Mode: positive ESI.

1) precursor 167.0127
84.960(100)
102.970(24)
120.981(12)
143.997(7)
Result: Likely inorganic or metal-containing ion. RT 18 s.

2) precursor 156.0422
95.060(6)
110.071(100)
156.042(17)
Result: Not annotated. RT 54 s.

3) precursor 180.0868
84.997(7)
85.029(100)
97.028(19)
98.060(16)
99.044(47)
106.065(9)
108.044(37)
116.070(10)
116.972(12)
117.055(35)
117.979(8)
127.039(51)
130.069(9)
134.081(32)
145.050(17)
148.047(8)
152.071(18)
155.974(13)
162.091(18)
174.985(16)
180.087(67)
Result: C6H14NO5+; most likely C6H13NO5 as [M+H]+. No structure assigned. RT 60 s.
Peak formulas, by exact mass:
85.029 C4H5O2+
97.028 C5H5O2+
98.060 C5H8NO+
99.044 C5H7O2+
108.044 C6H6NO+
116.070 C5H10NO2+
117.055 C5H9O3+
127.039 C6H7O3+
134.081 C5H12NO3+
145.050 C6H9O4+
180.087 C6H14NO5+ precursor

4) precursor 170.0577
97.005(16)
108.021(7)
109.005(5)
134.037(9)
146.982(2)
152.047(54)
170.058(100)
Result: Likely 2-(2-hydroxyethylamino)ethylphosphonic acid, O=P(O)(O)CCNCCO (C4H12NO4P, [M+H]+). Likely class: Organic phosphonic acids and derivatives. RT 65 s.
Peak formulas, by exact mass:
97.005 CH6O3P+
109.005 C2H6O3P+
152.047 C4H11NO3P+
170.058 C4H13NO4P+ precursor
Candidates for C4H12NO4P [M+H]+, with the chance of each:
2-(2-hydroxyethylamino)ethylphosphonic acid, O=P(O)(O)CCNCCO, p=0.72
something else, p=0.28

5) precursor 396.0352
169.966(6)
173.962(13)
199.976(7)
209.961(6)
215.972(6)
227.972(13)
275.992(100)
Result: Likely inorganic or metal-containing ion. RT 75 s.

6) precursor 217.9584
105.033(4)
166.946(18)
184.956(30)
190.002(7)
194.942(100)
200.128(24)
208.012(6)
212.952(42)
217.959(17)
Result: Likely inorganic or metal-containing ion. RT 79 s.

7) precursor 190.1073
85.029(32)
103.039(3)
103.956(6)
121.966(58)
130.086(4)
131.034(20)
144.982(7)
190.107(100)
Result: Tentative composition C8H16NO4+. The call may need more than this one scan. RT 81 s.

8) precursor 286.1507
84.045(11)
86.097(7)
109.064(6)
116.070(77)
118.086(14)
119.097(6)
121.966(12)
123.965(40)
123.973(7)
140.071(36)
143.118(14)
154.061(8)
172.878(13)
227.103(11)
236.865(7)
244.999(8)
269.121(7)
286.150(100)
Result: Tentative composition C11H20N5O4+. RT 86 s.
Peak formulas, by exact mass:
84.045 C4H6NO+
86.097 C5H12N+
109.064 C7H9O+
116.070 C5H10NO2+
118.086 C5H12NO2+
140.071 C7H10NO2+
143.118 C7H15N2O+
154.061 C6H8N3O2+
227.103 C10H15N2O4+
286.150 C11H20N5O4+ precursor
Candidates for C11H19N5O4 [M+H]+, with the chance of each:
NC(N)=NCCCC(NC(=O)C1CCC(=O)N1)C(=O)O, p=0.16
something else, p=0.84

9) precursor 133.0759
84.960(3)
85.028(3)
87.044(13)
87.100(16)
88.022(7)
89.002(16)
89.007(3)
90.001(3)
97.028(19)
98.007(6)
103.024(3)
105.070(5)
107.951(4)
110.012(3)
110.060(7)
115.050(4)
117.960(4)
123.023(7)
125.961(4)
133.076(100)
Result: Small ions: 105.070 C8H9+. RT 106 s.

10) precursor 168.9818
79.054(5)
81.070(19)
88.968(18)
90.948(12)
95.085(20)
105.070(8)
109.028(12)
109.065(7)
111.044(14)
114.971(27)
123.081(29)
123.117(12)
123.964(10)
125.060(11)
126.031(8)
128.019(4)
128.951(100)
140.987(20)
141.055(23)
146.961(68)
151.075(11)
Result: Losses from the precursor: CO to 140.987. RT 121 s.

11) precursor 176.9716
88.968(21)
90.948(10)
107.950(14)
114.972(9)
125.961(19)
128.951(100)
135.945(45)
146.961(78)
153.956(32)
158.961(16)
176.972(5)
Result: Likely inorganic or metal-containing ion. RT 132 s.

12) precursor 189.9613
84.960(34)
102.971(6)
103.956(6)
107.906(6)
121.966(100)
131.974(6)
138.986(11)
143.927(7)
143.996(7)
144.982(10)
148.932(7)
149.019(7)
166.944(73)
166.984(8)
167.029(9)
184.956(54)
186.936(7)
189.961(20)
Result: Likely inorganic or metal-containing ion. RT 184 s.

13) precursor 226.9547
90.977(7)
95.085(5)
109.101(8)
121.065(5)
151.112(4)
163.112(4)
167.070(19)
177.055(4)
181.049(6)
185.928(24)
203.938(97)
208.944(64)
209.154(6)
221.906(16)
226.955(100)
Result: Losses from the precursor: H2O to 208.944. RT 193 s.

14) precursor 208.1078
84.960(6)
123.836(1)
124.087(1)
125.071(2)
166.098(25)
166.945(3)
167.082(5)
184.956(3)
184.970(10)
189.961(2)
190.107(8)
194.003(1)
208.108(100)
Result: C10H14N3O2+; most likely C10H13N3O2 as [M+H]+. No structure assigned. RT 202 s.

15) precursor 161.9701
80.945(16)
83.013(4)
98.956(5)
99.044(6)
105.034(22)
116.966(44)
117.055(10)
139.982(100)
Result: Likely inorganic or metal-containing ion. A better scan would help confirm this. RT 260 s.
